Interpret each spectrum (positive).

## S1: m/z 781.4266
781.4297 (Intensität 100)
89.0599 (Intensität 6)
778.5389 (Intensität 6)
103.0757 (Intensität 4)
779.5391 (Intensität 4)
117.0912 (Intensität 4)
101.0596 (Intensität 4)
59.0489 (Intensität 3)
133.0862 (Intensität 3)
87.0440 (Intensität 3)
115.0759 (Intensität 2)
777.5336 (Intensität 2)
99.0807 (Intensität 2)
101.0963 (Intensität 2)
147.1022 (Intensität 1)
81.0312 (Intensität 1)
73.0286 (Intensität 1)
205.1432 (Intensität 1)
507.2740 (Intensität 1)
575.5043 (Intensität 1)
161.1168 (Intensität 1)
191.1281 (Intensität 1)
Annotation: Low-mass fragments fit 147.1022 C7H15O3+, 133.0862 C6H13O3+, 117.0912 C6H13O2+, 115.0759 C6H11O2+, 103.0757 C5H11O2+, 101.0963 C6H13O+, 101.0596 C5H9O2+, 99.0807 C6H11O+, 89.0599 C4H9O2+, 87.0440 C4H7O2+, 73.0286 C3H5O2+, 59.0489 C3H7O+. Possible markers: 133.0862 (polyethylene glycol unit), 89.0599 (polyethylene glycol unit). Retention time: 27.4 min.

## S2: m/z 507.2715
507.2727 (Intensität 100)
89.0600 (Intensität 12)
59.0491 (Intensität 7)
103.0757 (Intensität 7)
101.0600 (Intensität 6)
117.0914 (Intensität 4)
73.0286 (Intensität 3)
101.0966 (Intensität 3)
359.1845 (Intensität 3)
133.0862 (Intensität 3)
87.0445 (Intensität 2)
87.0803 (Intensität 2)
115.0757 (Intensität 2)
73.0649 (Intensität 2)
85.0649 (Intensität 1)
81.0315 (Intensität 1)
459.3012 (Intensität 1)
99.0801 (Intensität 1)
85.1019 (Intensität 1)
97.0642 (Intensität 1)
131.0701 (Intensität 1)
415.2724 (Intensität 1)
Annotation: [M+Na]+ of C29H40O6; best candidate, uncertain: CCCc1ccc(C2OC(C(O)CO)C3OC(c4ccc(CCC)cc4)OC(CCC)C3O2)cc1. Another ion of the same compound would help confirm this. Estimated probability 0.53. Retention time: 27.3 min.
Fragment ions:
  59.0491 C3H7O+
  73.0286 C3H5O2+
  73.0649 C4H9O+
  81.0315 C3H6NaO+
  85.0649 C5H9O+
  85.1019 C6H13+
  87.0445 C4H7O2+
  87.0803 C5H11O+
  97.0642 C6H9O+
  99.0801 C6H11O+
  101.0600 C5H9O2+
  101.0966 C6H13O+
  103.0757 C5H11O2+
  115.0757 C6H11O2+
  117.0914 C6H13O2+
  131.0701 C6H11O3+
  507.2727 C29H40NaO6+ precursor

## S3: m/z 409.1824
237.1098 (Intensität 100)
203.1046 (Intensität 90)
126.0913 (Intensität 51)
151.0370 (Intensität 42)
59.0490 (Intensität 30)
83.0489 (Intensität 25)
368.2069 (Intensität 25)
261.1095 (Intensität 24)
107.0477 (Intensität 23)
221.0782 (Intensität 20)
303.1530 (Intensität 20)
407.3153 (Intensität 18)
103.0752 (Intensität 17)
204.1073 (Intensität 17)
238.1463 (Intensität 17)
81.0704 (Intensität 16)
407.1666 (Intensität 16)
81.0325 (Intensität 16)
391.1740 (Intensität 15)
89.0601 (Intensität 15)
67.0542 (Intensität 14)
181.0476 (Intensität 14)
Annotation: Mass differences fit H2O to 391.1740. Low-mass fragments fit 126.0913 C7H12NO+, 103.0752 C5H11O2+, 89.0601 C4H9O2+, 83.0489 C5H7O+, 81.0704 C6H9+, 67.0542 C5H7+, 59.0490 C3H7O+. Retention time: 28.0 min.

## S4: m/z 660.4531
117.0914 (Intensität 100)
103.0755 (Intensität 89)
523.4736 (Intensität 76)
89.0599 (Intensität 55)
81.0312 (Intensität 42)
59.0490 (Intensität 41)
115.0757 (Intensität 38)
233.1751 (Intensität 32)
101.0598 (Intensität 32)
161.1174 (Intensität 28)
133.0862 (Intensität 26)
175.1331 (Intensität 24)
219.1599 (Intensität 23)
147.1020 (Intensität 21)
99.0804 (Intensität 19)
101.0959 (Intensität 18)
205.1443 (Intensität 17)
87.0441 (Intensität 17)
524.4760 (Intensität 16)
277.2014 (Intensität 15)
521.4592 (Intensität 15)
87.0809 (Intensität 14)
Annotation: Low-mass fragments fit 161.1174 C8H17O3+, 147.1020 C7H15O3+, 133.0862 C6H13O3+, 117.0914 C6H13O2+, 115.0757 C6H11O2+, 103.0755 C5H11O2+, 101.0959 C6H13O+, 101.0598 C5H9O2+, 99.0804 C6H11O+, 89.0599 C4H9O2+, 87.0809 C5H11O+, 87.0441 C4H7O2+, 59.0490 C3H7O+. Possible markers: 133.0862 (polyethylene glycol unit), 89.0599 (polyethylene glycol unit). Retention time: 27.8 min.

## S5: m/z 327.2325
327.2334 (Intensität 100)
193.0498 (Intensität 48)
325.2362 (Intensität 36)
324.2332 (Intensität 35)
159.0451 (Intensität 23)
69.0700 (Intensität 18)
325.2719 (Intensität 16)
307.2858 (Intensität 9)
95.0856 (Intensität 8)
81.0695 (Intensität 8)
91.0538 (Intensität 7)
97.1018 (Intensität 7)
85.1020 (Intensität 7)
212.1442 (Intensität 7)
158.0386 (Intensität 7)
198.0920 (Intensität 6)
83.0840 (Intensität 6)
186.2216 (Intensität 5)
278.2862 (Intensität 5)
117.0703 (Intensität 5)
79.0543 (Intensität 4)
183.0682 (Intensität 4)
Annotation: Tentative composition C17H36NaO2S+. Another ion of the same compound would help confirm this. Retention time: 28.2 min.

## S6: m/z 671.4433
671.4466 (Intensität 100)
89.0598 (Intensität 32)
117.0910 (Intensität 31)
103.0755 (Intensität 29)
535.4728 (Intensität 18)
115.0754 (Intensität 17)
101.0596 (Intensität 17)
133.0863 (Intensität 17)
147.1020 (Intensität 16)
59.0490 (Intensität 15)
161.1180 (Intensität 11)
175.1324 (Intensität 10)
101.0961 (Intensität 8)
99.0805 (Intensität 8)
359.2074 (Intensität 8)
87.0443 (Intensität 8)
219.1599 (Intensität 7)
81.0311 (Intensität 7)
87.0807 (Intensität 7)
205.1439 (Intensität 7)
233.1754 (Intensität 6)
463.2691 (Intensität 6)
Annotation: Low-mass fragments fit 161.1180 C8H17O3+, 147.1020 C7H15O3+, 133.0863 C6H13O3+, 117.0910 C6H13O2+, 115.0754 C6H11O2+, 103.0755 C5H11O2+, 101.0961 C6H13O+, 101.0596 C5H9O2+, 99.0805 C6H11O+, 89.0598 C4H9O2+, 87.0807 C5H11O+, 87.0443 C4H7O2+, 59.0490 C3H7O+. Possible markers: 133.0863 (polyethylene glycol unit), 89.0598 (polyethylene glycol unit). Retention time: 27.9 min.

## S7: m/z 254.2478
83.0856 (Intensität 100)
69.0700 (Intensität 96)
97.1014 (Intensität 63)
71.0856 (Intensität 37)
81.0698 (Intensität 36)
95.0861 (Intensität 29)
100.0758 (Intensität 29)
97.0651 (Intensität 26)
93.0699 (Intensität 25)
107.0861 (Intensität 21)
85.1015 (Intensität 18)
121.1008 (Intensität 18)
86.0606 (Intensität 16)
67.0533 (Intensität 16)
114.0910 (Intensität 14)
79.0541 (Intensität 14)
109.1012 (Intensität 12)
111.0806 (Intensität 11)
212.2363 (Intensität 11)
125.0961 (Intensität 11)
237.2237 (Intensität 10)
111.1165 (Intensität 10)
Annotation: The ion is C16H32NO+. Estimated probability 1.00. Retention time: 27.3 min.
Fragment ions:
  69.0700 C5H9+ (C11H23NO lost)
  71.0856 C5H11+ (C11H21NO lost)
  79.0541 C6H7+ (C10H25NO lost)
  81.0698 C6H9+ (C10H23NO lost)
  83.0856 C6H11+ (C10H21NO lost)
  85.1015 C6H13+ (C10H19NO lost)
  86.0606 C4H8NO+ (C12H24 lost)
  93.0699 C7H9+ (C9H23NO lost)
  95.0861 C7H11+ (C9H21NO lost)
  97.0651 C6H9O+ (C10H23N lost)
  97.1014 C7H13+ (C9H19NO lost)
  100.0758 C5H10NO+ (C11H22 lost)
  107.0861 C8H11+ (C8H21NO lost)
  109.1012 C8H13+ (C8H19NO lost)
  111.0806 C7H11O+ (C9H21N lost)
  111.1165 C8H15+ (C8H17NO lost)
  114.0910 C6H12NO+ (C10H20 lost)
  121.1008 C9H13+ (C7H19NO lost)
  125.0961 C8H13O+ (C8H19N lost)

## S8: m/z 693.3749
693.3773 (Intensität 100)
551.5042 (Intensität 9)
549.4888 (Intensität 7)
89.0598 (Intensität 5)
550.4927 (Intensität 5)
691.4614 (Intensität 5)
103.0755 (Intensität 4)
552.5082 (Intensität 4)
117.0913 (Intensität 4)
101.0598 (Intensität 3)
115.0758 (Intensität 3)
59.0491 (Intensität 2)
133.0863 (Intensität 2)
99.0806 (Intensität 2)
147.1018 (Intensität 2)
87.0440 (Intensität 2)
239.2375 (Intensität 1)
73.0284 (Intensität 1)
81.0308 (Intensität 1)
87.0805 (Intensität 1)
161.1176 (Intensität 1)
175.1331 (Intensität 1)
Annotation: Low-mass fragments fit 161.1176 C8H17O3+, 147.1018 C7H15O3+, 133.0863 C6H13O3+, 117.0913 C6H13O2+, 115.0758 C6H11O2+, 103.0755 C5H11O2+, 101.0598 C5H9O2+, 99.0806 C6H11O+, 89.0598 C4H9O2+, 87.0805 C5H11O+, 87.0440 C4H7O2+, 73.0284 C3H5O2+, 59.0491 C3H7O+. Possible markers: 133.0863 (polyethylene glycol unit), 89.0598 (polyethylene glycol unit). Retention time: 27.8 min.

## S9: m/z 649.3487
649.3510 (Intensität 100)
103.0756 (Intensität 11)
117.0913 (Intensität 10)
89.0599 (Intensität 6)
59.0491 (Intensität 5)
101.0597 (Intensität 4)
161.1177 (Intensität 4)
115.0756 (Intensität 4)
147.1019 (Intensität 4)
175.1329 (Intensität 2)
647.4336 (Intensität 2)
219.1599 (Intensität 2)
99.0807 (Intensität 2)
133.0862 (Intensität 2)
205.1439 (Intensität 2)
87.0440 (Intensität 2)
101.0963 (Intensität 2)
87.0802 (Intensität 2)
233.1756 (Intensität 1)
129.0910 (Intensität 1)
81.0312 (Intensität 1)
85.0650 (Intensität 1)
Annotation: Low-mass fragments fit 161.1177 C8H17O3+, 147.1019 C7H15O3+, 133.0862 C6H13O3+, 129.0910 C7H13O2+, 117.0913 C6H13O2+, 115.0756 C6H11O2+, 103.0756 C5H11O2+, 101.0963 C6H13O+, 101.0597 C5H9O2+, 99.0807 C6H11O+, 89.0599 C4H9O2+, 87.0802 C5H11O+, 87.0440 C4H7O2+, 85.0650 C5H9O+, 59.0491 C3H7O+. Possible markers: 133.0862 (polyethylene glycol unit), 89.0599 (polyethylene glycol unit). Candidate ion formulas, none certain: C35H54O9P+ (score 0.28, explains 93%). Retention time: 27.9 min.

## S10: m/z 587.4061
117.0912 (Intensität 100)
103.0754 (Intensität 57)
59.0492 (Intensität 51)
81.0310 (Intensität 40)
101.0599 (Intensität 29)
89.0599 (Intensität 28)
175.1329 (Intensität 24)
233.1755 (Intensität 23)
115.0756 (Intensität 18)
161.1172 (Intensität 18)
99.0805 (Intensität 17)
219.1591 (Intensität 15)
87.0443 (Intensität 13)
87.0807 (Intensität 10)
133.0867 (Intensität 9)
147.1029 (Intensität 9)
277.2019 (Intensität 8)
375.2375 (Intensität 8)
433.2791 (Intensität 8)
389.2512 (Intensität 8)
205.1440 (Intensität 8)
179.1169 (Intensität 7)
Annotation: Candidate ion formulas, none certain: C32H60O7P+ (score 0.51, explains 84%); C34H55N2O6+ (score 0.12, explains 81%). The first would be C32H59O7P as [M+H]+. If C32H60O7P+: main product ions: 233.1755 C12H25O4+, 219.1591 C11H23O4+, 205.1440 C10H21O4+, 175.1329 C9H19O3+, 161.1172 C8H17O3+, 117.0912 C6H13O2+, 115.0756 C6H11O2+, 103.0754 C5H11O2+, 101.0599 C5H9O2+, 99.0805 C6H11O+, 87.0807 C5H11O+, 87.0443 C4H7O2+, 59.0492 C3H7O+. Retention time: 27.6 min.

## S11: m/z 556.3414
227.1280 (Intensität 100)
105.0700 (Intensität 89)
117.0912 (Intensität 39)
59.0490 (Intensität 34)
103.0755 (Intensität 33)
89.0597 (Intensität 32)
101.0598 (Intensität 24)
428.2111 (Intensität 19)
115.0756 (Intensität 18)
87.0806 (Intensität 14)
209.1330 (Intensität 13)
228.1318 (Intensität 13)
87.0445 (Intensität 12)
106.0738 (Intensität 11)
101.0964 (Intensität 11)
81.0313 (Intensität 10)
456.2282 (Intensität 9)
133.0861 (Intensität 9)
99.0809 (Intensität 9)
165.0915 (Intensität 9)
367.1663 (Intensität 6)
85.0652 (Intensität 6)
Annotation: Tentative composition C29H51NO7P+. This spectrum alone may not be enough to confirm it. Estimated probability 0.53. Retention time: 27.9 min.
Fragment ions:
  59.0490 C3H7O+
  85.0652 C5H9O+
  87.0445 C4H7O2+
  87.0806 C5H11O+
  99.0809 C6H11O+
  101.0598 C5H9O2+
  101.0964 C6H13O+
  103.0755 C5H11O2+
  105.0700 C8H9+
  115.0756 C6H11O2+
  117.0912 C6H13O2+
  165.0915 C10H13O2+
  209.1330 C16H17+
  227.1280 C12H19O4+
  367.1663 C19H28O5P+ (C10H23NO2 lost)

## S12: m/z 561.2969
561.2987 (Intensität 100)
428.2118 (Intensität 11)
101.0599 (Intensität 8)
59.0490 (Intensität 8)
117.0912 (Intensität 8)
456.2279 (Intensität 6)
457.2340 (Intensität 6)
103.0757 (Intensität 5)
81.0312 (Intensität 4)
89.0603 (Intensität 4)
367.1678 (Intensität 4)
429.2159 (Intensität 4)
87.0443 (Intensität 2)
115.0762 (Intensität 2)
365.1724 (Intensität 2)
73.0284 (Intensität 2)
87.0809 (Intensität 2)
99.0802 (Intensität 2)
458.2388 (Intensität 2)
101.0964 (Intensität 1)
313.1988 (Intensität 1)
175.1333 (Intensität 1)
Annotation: Low-mass fragments fit 117.0912 C6H13O2+, 115.0762 C6H11O2+, 103.0757 C5H11O2+, 101.0964 C6H13O+, 101.0599 C5H9O2+, 99.0802 C6H11O+, 89.0603 C4H9O2+, 87.0809 C5H11O+, 87.0443 C4H7O2+, 73.0284 C3H5O2+, 59.0490 C3H7O+. Possible markers: 89.0603 (polyethylene glycol unit). Retention time: 28.1 min.

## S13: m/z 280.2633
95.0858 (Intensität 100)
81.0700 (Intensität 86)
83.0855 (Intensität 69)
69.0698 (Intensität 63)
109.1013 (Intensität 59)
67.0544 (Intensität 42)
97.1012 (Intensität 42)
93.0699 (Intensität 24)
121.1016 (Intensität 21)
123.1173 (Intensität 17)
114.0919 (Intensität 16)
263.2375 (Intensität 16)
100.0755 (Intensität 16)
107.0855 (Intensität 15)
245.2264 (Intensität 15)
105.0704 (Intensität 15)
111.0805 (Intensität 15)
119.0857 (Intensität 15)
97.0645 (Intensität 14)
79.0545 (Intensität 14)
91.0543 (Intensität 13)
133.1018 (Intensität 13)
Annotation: A weak lead: FA 18:2 amide, C18H33NO, [M+H]+. Estimated probability 0.65. Retention time: 28.2 min.
Fragment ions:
  67.0544 C5H7+
  69.0698 C5H9+
  79.0545 C6H7+
  81.0700 C6H9+ (C12H25NO lost)
  83.0855 C6H11+ (C12H23NO lost)
  91.0543 C7H7+ (C11H27NO lost)
  93.0699 C7H9+ (C11H25NO lost)
  95.0858 C7H11+ (C11H23NO lost)
  97.0645 C6H9O+ (C12H25N lost)
  97.1012 C7H13+ (C11H21NO lost)
  100.0755 C5H10NO+ (C13H24 lost)
  105.0704 C8H9+ (C10H25NO lost)
  107.0855 C8H11+ (C10H23NO lost)
  109.1013 C8H13+ (C10H21NO lost)
  111.0805 C7H11O+ (C11H23N lost)
  114.0919 C6H12NO+ (C12H22 lost)
  119.0857 C9H11+ (C9H23NO lost)
  121.1016 C9H13+ (C9H21NO lost)
  123.1173 C9H15+ (C9H19NO lost)
  133.1018 C10H13+ (C8H21NO lost)
  245.2264 C18H29+ (H2O + NH3 lost)
  263.2375 C18H31O+ (NH3 lost)

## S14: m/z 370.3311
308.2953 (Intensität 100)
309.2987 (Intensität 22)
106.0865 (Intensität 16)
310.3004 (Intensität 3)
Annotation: A weak lead: FA 18:1 amide of 2-(2-aminoethoxy)ethanol, C22H43NO3, [M+H]+. Estimated probability 0.57. Retention time: 28.3 min.
Fragment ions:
  106.0865 C4H12NO2+
  308.2953 C20H38NO+ (C2H6O2 lost)

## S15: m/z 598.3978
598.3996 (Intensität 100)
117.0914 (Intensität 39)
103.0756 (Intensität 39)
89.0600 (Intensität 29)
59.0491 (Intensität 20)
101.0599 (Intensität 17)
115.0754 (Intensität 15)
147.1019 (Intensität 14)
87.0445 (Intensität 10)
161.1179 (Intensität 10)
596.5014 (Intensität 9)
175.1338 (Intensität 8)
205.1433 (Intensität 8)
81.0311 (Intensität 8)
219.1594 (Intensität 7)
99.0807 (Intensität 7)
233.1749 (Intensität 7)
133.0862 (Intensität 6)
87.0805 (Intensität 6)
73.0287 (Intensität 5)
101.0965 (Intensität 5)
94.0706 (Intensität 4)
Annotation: Low-mass fragments fit 161.1179 C8H17O3+, 147.1019 C7H15O3+, 133.0862 C6H13O3+, 117.0914 C6H13O2+, 115.0754 C6H11O2+, 103.0756 C5H11O2+, 101.0965 C6H13O+, 101.0599 C5H9O2+, 99.0807 C6H11O+, 89.0600 C4H9O2+, 87.0805 C5H11O+, 87.0445 C4H7O2+, 73.0287 C3H5O2+, 59.0491 C3H7O+. Possible markers: 133.0862 (polyethylene glycol unit), 89.0600 (polyethylene glycol unit). Retention time: 27.6 min.

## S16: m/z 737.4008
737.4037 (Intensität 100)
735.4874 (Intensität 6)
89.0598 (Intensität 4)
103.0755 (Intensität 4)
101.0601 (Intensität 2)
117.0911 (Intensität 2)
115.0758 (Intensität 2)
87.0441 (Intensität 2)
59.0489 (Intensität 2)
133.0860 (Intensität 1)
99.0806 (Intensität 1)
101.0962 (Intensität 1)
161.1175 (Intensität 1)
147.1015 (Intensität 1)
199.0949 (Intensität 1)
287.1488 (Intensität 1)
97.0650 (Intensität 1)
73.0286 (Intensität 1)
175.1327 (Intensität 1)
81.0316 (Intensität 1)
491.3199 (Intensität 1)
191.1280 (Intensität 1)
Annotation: Low-mass fragments fit 161.1175 C8H17O3+, 147.1015 C7H15O3+, 133.0860 C6H13O3+, 117.0911 C6H13O2+, 115.0758 C6H11O2+, 103.0755 C5H11O2+, 101.0962 C6H13O+, 101.0601 C5H9O2+, 99.0806 C6H11O+, 97.0650 C6H9O+, 89.0598 C4H9O2+, 87.0441 C4H7O2+, 73.0286 C3H5O2+, 59.0489 C3H7O+. Possible markers: 133.0860 (polyethylene glycol unit), 89.0598 (polyethylene glycol unit). Retention time: 27.7 min.

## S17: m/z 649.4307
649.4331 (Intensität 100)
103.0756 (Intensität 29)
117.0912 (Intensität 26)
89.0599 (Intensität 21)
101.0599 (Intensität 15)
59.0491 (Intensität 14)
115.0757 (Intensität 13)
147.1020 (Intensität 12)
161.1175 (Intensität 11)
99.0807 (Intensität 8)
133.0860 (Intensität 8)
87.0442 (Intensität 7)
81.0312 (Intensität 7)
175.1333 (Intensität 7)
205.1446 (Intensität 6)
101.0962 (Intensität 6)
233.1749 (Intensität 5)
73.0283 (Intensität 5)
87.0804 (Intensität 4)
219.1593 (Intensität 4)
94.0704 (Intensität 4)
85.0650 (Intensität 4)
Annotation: Candidate ion formulas, none certain: C37H61O9+ (score 0.80, explains 89%). The first would be C37H60O9 as [M+H]+. If C37H61O9+: peaks explained: 233.1749 C12H25O4+, 219.1593 C11H23O4+, 205.1446 C10H21O4+, 175.1333 C9H19O3+, 161.1175 C8H17O3+, 147.1020 C7H15O3+, 117.0912 C6H13O2+, 115.0757 C6H11O2+, 103.0756 C5H11O2+, 101.0962 C6H13O+, 101.0599 C5H9O2+, 99.0807 C6H11O+, 87.0804 C5H11O+, 87.0442 C4H7O2+, 85.0650 C5H9O+, 73.0283 C3H5O2+, 59.0491 C3H7O+. Retention time: 28.3 min.

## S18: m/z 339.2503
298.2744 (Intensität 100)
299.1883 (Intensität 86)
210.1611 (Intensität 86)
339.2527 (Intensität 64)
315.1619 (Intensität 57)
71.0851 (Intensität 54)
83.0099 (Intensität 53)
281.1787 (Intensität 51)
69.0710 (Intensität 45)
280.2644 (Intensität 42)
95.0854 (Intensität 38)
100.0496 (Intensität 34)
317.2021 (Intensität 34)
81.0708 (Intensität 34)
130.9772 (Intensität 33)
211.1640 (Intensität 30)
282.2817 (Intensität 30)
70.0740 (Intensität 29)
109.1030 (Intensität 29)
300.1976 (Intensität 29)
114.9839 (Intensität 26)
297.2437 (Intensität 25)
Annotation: Low-mass fragments fit 95.0854 C7H11+, 71.0851 C5H11+. Retention time: 27.5 min.

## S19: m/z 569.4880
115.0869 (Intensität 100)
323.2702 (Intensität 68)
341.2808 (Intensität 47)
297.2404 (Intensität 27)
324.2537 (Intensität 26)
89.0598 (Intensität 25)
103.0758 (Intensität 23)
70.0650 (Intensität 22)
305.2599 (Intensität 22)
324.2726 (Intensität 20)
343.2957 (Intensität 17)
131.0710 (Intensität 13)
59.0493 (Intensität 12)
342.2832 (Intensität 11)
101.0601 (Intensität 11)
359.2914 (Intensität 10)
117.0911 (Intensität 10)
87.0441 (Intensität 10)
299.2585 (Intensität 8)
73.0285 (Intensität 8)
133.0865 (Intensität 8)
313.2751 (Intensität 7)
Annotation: Likely formula C33H64N2O5 ([M+H]+, ion C33H65N2O5+). Class: Carboxylic acids and derivatives. Estimated probability 0.95. Retention time: 27.4 min.
Fragment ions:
  59.0493 C3H7O+
  70.0650 C4H8N+
  73.0285 C3H5O2+
  87.0441 C4H7O2+
  101.0601 C5H9O2+
  103.0758 C5H11O2+
  115.0869 C5H11N2O+
  131.0710 C6H11O3+
  299.2585 C18H35O3+
  305.2599 C19H33N2O+
  313.2751 C19H37O3+
  323.2702 C19H35N2O2+
  324.2537 C19H34NO3+
  341.2808 C19H37N2O3+
  343.2957 C19H39N2O3+
  359.2914 C19H39N2O4+
Ranked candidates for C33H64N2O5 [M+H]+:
  CCCCCCCCCCCCCC(=O)OC(CCCCCC)CCCCCCC(=O)NC(CCCN)C(=O)O: 25%
  CCCCCCCCCCCCCC(=O)OC(CCCCCCCCCCC)CC(=O)NC(CCCN)C(=O)O (in silico): 5%
  other: 70%

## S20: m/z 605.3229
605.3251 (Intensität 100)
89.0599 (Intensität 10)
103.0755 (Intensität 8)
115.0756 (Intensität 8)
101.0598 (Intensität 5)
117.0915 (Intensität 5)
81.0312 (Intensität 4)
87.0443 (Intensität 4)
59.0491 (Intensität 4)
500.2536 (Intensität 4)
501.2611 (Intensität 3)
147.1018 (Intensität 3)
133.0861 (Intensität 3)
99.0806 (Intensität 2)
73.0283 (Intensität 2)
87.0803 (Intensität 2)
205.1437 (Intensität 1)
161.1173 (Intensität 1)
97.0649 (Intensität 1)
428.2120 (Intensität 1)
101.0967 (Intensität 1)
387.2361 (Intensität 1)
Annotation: Low-mass fragments fit 161.1173 C8H17O3+, 147.1018 C7H15O3+, 133.0861 C6H13O3+, 117.0915 C6H13O2+, 115.0756 C6H11O2+, 103.0755 C5H11O2+, 101.0967 C6H13O+, 101.0598 C5H9O2+, 99.0806 C6H11O+, 97.0649 C6H9O+, 89.0599 C4H9O2+, 87.0803 C5H11O+, 87.0443 C4H7O2+, 73.0283 C3H5O2+, 59.0491 C3H7O+. Possible markers: 133.0861 (polyethylene glycol unit), 89.0599 (polyethylene glycol unit). Candidate ion formulas, none certain: C33H50O8P+ (score 0.39, explains 94%). Retention time: 27.8 min.

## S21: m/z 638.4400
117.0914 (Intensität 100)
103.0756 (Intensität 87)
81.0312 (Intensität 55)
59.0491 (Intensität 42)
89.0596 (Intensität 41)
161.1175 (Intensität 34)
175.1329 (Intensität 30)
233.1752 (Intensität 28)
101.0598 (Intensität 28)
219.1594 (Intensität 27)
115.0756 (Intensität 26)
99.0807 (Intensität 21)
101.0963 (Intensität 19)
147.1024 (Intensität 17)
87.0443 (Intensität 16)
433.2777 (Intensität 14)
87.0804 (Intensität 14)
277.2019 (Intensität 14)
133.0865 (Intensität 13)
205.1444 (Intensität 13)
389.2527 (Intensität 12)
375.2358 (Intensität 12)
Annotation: Low-mass fragments fit 161.1175 C8H17O3+, 147.1024 C7H15O3+, 133.0865 C6H13O3+, 117.0914 C6H13O2+, 115.0756 C6H11O2+, 103.0756 C5H11O2+, 101.0963 C6H13O+, 101.0598 C5H9O2+, 99.0807 C6H11O+, 89.0596 C4H9O2+, 87.0804 C5H11O+, 87.0443 C4H7O2+, 59.0491 C3H7O+. Possible markers: 89.0596 (polyethylene glycol unit). Retention time: 28.3 min.

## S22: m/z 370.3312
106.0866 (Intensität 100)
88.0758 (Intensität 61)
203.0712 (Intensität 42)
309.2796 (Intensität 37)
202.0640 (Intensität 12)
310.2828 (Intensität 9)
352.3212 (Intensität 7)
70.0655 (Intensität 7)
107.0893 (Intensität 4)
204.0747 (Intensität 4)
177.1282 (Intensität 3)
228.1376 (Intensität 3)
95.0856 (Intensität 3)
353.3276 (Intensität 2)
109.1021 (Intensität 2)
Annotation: Likely the lipid FA 18:1 amide of diethanolamine (C22H43NO3, [M+H]+). Estimated probability 0.87. Retention time: 27.7 min.
Fragment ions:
  70.0655 C4H8N+
  88.0758 C4H10NO+
  106.0866 C4H12NO2+
  309.2796 C20H37O2+ (C2H7NO lost)
  352.3212 C22H42NO2+ (H2O lost)

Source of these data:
Species: Streptomyces
Acquired on: maXis
Preparation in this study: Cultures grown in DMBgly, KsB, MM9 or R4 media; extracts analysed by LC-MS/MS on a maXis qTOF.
Sample: strain: SW4; medium: R4
Title: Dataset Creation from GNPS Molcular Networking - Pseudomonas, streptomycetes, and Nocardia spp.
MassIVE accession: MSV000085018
